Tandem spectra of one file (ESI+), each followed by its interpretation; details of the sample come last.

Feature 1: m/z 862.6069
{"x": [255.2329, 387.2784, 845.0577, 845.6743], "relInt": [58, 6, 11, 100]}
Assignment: Tentative composition C42H88NO16+. This scan alone may not settle the call. Much of the strong signal is not assigned to this ion. Retention 18.4 min.

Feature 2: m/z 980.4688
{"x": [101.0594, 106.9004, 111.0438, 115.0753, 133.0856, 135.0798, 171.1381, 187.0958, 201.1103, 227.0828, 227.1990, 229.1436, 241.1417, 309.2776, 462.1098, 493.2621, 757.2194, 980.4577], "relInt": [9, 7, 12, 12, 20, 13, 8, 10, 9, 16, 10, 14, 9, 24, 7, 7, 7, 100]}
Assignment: Small ions: 171.1381 C10H19O2+, 115.0753 C6H11O2+. Retention 18.5 min.

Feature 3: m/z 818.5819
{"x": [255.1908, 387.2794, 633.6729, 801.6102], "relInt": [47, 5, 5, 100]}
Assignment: Composition C40H84NO15+; not identified further. This scan alone may not settle the call. Much of the strong signal is not assigned to this ion. Retention 18.6 min.

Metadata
Source: Homo sapiens
MS platform: LTQ Orbitrap Velos
Preparation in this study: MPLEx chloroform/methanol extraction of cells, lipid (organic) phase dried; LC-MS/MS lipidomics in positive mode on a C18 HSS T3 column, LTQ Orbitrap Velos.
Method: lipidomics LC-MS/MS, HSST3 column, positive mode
Material: primary lung fibroblasts
Time: 48 h
Treatment: mock infection (control)
Data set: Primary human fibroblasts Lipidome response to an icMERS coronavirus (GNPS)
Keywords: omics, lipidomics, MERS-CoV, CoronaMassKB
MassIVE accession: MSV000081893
